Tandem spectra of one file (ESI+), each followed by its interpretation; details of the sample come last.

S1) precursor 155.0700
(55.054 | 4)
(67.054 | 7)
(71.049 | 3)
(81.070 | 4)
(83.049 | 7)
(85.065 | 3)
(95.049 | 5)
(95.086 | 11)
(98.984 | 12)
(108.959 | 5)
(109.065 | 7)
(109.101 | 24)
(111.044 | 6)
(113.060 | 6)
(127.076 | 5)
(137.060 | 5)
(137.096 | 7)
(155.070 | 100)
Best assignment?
Ion formula probably C8H11O3+. May be an in-source fragment. Estimated probability 0.87. RT 11.8 min.
Peak assignments: m/z 55.054 C4H7+ | m/z 67.054 C5H7+ loss of C3H4O3 | m/z 71.049 C4H7O+ loss of C4H4O2 | m/z 81.070 C6H9+ loss of C2H2O3 | m/z 83.049 C5H7O+ loss of C3H4O2 | m/z 85.065 C5H9O+ loss of C3H2O2 | m/z 95.049 C6H7O+ loss of C2H4O2 | m/z 109.065 C7H9O+ loss of CH2O2 | m/z 111.044 C6H7O2+ loss of C2H4O | m/z 113.060 C6H9O2+ loss of C2H2O | m/z 127.076 C7H11O2+ loss of CO | m/z 137.060 C8H9O2+ loss of H2O | m/z 155.070 precursor

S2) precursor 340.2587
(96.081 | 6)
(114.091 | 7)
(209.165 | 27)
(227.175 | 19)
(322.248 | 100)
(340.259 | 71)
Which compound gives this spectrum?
Likely O=C1CCCCCNC(=O)CCCCCNC(=O)CCCCCN1 (C18H33N3O3, [M+H]+). Estimated probability 0.75. RT 11.8 min.
Peak assignments: m/z 96.081 C6H10N+ | m/z 114.091 C6H12NO+ | m/z 209.165 C12H21N2O+ | m/z 227.175 C12H23N2O2+ | m/z 322.248 C18H32N3O2+ loss of H2O | m/z 340.259 precursor
Chance of each structure for C18H33N3O3 [M+H]+: 75% O=C1CCCCCNC(=O)CCCCCNC(=O)CCCCCN1 | 25% not listed

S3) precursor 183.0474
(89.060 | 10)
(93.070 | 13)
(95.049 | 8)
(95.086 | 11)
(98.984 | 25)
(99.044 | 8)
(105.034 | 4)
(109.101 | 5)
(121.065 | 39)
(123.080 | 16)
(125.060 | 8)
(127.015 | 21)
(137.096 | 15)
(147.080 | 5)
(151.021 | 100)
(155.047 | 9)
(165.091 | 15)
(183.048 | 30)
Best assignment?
C9H11O2S+; most likely C9H10O2S as [M+H]+. No structure assigned. Estimated probability 0.78. RT 11.9 min.
Peak assignments: m/z 93.070 C7H9+ loss of C2H2O2S | m/z 95.049 C6H7O+ loss of C3H4OS | m/z 95.086 C7H11+ loss of C2O2S | m/z 99.044 C5H7O2+ loss of C4H4S | m/z 105.034 C7H5O+ loss of C2H6OS | m/z 121.065 C8H9O+ loss of CH2OS | m/z 123.080 C8H11O+ loss of COS | m/z 125.060 C7H9O2+ loss of C2H2S | m/z 151.021 C8H7OS+ loss of CH4O | m/z 183.048 precursor

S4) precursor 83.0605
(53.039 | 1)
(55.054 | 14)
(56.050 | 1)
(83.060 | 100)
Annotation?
C4H7N2+; most likely C4H6N2 as [M+H]+. No structure assigned. RT 11.9 min.

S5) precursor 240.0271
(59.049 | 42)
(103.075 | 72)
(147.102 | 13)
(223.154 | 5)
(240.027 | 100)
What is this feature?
Candidate ion formulas, none certain: C6H11NO7P+ (score 0.30, explains 66%). Low-mass fragments fit 59.049 C3H7O+. RT 11.9 min.

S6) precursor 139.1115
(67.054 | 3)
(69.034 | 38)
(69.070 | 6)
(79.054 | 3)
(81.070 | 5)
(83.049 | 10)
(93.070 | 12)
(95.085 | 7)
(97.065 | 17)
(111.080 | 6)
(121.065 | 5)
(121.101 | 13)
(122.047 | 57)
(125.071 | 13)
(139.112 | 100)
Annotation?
Tentatively Isophorone, CC1=CC(=O)CC(C)(C)C1 (C9H14O, [M+H]+). Likely class: Organooxygen compounds. Estimated probability 0.51. RT 11.9 min.
Peak assignments: m/z 67.054 C5H7+ loss of C4H8O | m/z 69.034 C4H5O+ loss of C5H10 | m/z 69.070 C5H9+ loss of C4H6O | m/z 79.054 C6H7+ loss of C3H8O | m/z 81.070 C6H9+ loss of C3H6O | m/z 83.049 C5H7O+ loss of C4H8 | m/z 93.070 C7H9+ loss of C2H6O | m/z 95.085 C7H11+ loss of C2H4O | m/z 97.065 C6H9O+ loss of C3H6 | m/z 111.080 C7H11O+ loss of C2H4 | m/z 121.101 C9H13+ loss of H2O | m/z 139.112 precursor
Chance of each structure for C9H14O [M+H]+: 51% Isophorone, CC1=CC(=O)CC(C)(C)C1 | 49% not listed

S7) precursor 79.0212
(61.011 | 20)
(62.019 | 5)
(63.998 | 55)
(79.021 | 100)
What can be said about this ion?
Best structure, with high confidence: Dimethyl sulfoxide, C[S+](C)[O-] (C2H6OS, [M+H]+). Estimated probability 0.90. RT 11.9 min.
Peak assignments: m/z 61.011 C2H5S+ loss of H2O | m/z 79.021 precursor
Chance of each structure for C2H6OS [M+H]+: 90% Dimethyl sulfoxide, C[S+](C)[O-] | 10% not listed

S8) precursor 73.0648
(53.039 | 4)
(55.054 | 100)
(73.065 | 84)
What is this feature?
C4H9O+; most likely C4H8O as [M+H]+. No structure assigned. Likely class: Organooxygen compounds. Estimated probability 0.95. RT 11.9 min.
Peak assignments: m/z 55.054 C4H7+ loss of H2O | m/z 73.065 precursor
Chance of each structure for C4H8O [M+H]+: 47% Butanone, CCC(C)=O | 11% 2-methylpropanal, CC(C)C=O | 42% not listed

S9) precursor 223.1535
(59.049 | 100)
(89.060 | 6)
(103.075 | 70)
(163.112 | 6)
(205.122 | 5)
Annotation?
Tentatively Tetraglyme, COCCOCCOCCOCCOC (C10H22O5, [M+H]+). Estimated probability 0.64. RT 11.9 min.
Peak assignments: m/z 59.049 C3H7O+ | m/z 89.060 C4H9O2+ | m/z 103.075 C5H11O2+
Chance of each structure for C10H22O5 [M+H]+: 64% Tetraglyme, COCCOCCOCCOCCOC | 36% not listed

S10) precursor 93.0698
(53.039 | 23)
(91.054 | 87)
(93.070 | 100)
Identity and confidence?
Composition C7H9+; not identified further. RT 11.9 min.

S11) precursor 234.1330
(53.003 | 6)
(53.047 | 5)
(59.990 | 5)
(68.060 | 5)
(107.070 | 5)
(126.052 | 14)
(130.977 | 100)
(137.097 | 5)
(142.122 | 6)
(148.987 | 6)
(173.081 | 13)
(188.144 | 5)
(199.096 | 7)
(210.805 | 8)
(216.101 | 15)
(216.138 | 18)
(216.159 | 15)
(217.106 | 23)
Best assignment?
Ion formula probably C10H20NO5+. Another ion of the same compound would help confirm this. RT 11.9 min.

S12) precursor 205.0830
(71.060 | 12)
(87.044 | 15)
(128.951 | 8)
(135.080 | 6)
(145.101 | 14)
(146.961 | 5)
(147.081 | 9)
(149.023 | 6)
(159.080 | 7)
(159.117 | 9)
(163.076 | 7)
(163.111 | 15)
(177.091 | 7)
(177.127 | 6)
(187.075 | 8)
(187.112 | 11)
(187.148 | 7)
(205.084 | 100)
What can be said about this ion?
Composition C10H14NaO3+; not identified further. Another ion of the same compound would help confirm this. RT 11.9 min.

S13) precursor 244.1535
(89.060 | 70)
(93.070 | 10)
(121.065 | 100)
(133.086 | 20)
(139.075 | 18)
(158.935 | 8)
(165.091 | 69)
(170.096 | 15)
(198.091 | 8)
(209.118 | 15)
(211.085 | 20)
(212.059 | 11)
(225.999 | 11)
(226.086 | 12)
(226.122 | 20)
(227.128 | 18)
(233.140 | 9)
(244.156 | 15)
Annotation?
Tentatively 2-[2-(2-phenoxyethoxy)ethoxy]ethanol, OCCOCCOCCOc1ccccc1 (C12H18O4, [M+NH4]+). Likely class: Phenol ethers. Estimated probability 0.60. RT 11.9 min.
Peak assignments: m/z 89.060 C4H9O2+ | m/z 93.070 C7H9+ | m/z 121.065 C8H9O+ | m/z 133.086 C6H13O3+ | m/z 139.075 C8H11O2+ | m/z 165.091 C10H13O2+ loss of C2H9NO2 | m/z 209.118 C12H17O3+ loss of H2O + NH3 | m/z 227.128 C12H19O4+ loss of NH3 | m/z 244.156 precursor
Chance of each structure for C12H18O4 [M+NH4]+: 60% 2-[2-(2-phenoxyethoxy)ethoxy]ethanol, OCCOCCOCCOc1ccccc1 | 40% not listed

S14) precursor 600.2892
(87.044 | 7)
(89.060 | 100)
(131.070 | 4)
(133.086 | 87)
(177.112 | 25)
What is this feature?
Tentatively O=S(=O)(O)OCCOCCOCCOCCOCCOCCOCCOCCOCCOCCOCCO (C22H46O15S, [M+NH4]+). Estimated probability 0.66. RT 11.9 min.
Peak assignments: m/z 87.044 C4H7O2+ | m/z 89.060 C4H9O2+ | m/z 131.070 C6H11O3+ | m/z 133.086 C6H13O3+ | m/z 177.112 C8H17O4+
Chance of each structure for C22H46O15S [M+NH4]+: 66% O=S(=O)(O)OCCOCCOCCOCCOCCOCCOCCOCCOCCOCCOCCO | 34% not listed

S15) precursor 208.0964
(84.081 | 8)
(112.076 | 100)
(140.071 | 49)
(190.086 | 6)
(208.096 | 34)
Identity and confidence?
Likely 1-[2-(furan-2-yl)-2-oxoethyl]piperidin-2-one, O=C(CN1CCCCC1=O)c1ccco1 (C11H13NO3, [M+H]+). Likely class: Organooxygen compounds. Estimated probability 0.78. RT 11.9 min.
Peak assignments: m/z 84.081 C5H10N+ tetrahydropyridinium (piperidine type) | m/z 112.076 C6H10NO+ from *CN1CCCCC1=O | m/z 140.071 C7H10NO2+ from *C(=O)CN1CCCCC1=O | m/z 190.086 C11H12NO2+ loss of H2O | m/z 208.096 precursor
Chance of each structure for C11H13NO3 [M+H]+: 78% 1-[2-(furan-2-yl)-2-oxoethyl]piperidin-2-one, O=C(CN1CCCCC1=O)c1ccco1 | 22% not listed

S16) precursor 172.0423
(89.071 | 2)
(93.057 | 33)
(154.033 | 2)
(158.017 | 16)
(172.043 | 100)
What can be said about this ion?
C7H10NO2S+; most likely C7H9NO2S as [M+H]+. No structure assigned. Estimated probability 0.83. RT 12.0 min.
Peak assignments: m/z 93.057 C6H7N+• | m/z 172.043 precursor
Chance of each structure for C7H9NO2S [M+H]+: 10% 4-(methylsulfonyl)aniline, CS(=O)(=O)c1ccc(N)cc1 | 90% not listed

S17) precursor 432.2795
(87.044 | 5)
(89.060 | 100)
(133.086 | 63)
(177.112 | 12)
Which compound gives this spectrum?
Tentatively Nonaethylene glycol, OCCOCCOCCOCCOCCOCCOCCOCCOCCO (C18H38O10, [M+NH4]+). Likely class: Organooxygen compounds. Estimated probability 0.68. RT 12.0 min.
Peak assignments: m/z 87.044 C4H7O2+ | m/z 89.060 C4H9O2+ | m/z 133.086 C6H13O3+ | m/z 177.112 C8H17O4+
Chance of each structure for C18H38O10 [M+NH4]+: 68% Nonaethylene glycol, OCCOCCOCCOCCOCCOCCOCCOCCOCCO | 32% not listed

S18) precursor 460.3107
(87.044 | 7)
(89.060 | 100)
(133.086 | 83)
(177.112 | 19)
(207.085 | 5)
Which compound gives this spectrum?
Tentatively OCCOCCOCCOCCOCCCCOCCOCCOCCOCCO or a related isomer (C20H42O10, [M+NH4]+). Likely class: Organooxygen compounds. Estimated probability 0.52. RT 12.0 min.
Peak assignments: m/z 87.044 C4H7O2+ | m/z 89.060 C4H9O2+ | m/z 133.086 C6H13O3+ | m/z 177.112 C8H17O4+
Chance of each structure for C20H42O10 [M+NH4]+: 30% OCCOCCOCCOCCOCCCCOCCOCCOCCOCCO | 8% PEG-10EO, CCOCCOCCOCCOCCOCCOCCOCCOCCOCCO | 62% not listed

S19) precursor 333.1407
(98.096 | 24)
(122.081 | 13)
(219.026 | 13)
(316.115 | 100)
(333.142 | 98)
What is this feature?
Tentatively Flecainide meta-O-dealkylated, O=C(NCC1CCCCN1)c1cc(O)ccc1OCC(F)(F)F (C15H19F3N2O3, [M+H]+). Estimated probability 0.69. RT 12.0 min.
Peak assignments: m/z 98.096 C6H12N+ | m/z 122.081 C4H12NO3+ | m/z 219.026 C9H6F3O3+ | m/z 316.115 C15H17F3NO3+ loss of NH3 | m/z 333.142 precursor
Chance of each structure for C15H19F3N2O3 [M+H]+: 69% Flecainide meta-O-dealkylated, O=C(NCC1CCCCN1)c1cc(O)ccc1OCC(F)(F)F | 31% not listed

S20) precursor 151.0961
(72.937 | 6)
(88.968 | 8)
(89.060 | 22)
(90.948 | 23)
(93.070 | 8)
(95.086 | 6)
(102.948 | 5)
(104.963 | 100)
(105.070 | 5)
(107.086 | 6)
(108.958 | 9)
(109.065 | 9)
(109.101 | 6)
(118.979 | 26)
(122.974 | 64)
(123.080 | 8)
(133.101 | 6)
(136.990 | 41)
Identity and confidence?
C6H15O4+; most likely C6H14O4 as [M+H]+. No structure assigned. Much of the strong signal is not assigned to this ion. RT 12.0 min.

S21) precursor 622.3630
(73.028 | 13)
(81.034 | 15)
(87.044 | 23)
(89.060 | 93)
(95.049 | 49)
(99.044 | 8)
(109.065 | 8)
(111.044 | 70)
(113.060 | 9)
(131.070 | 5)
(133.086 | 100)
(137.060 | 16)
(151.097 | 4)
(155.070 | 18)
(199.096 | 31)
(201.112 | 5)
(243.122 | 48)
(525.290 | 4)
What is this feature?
Candidate ion formulas, none certain: C26H56NO15+ (score 0.11, explains 100%). Low-mass fragments fit 89.060 C4H9O2+, 87.044 C4H7O2+, 73.028 C3H5O2+. Commonly read as 89.060 (polyethylene glycol unit), though other structures fit. RT 12.0 min.

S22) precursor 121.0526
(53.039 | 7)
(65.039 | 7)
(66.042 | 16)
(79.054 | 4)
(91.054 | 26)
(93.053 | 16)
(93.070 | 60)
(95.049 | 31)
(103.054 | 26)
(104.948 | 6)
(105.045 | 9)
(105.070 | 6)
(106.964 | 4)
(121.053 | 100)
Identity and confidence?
Low-mass fragments fit 91.054 C7H7+, 79.054 C6H7+, 65.039 C5H5+, 53.039 C4H5+. Commonly read as 91.054 (benzyl or tropylium), though other structures fit. RT 12.0 min.

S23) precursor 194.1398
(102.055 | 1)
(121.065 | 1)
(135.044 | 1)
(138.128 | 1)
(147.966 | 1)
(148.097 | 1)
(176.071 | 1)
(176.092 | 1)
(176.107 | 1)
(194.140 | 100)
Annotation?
Ion formula probably C9H16N5+. RT 12.0 min.

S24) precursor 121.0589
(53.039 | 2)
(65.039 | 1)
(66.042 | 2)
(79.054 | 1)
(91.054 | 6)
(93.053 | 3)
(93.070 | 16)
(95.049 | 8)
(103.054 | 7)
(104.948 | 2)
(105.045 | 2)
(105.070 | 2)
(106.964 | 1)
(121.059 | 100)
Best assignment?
Ion formula probably C6H6N3+. What was isolated is the M+1 isotope of that ion. RT 12.1 min.

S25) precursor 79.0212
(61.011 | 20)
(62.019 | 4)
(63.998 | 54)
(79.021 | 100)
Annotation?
Best structure, with high confidence: Dimethyl sulfoxide, C[S+](C)[O-] (C2H6OS, [M+H]+). Estimated probability 0.90. RT 12.1 min.
Peak assignments: m/z 61.011 C2H5S+ loss of H2O | m/z 79.021 precursor
Chance of each structure for C2H6OS [M+H]+: 90% Dimethyl sulfoxide, C[S+](C)[O-] | 10% not listed

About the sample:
Mass spectrometer: Q Exactive HF
Material: river surface water
Extract: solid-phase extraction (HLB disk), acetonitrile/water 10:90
Method: LC-HRMS Q Exactive HF, positive mode
Setting: river, Luxembourg monitoring
Study: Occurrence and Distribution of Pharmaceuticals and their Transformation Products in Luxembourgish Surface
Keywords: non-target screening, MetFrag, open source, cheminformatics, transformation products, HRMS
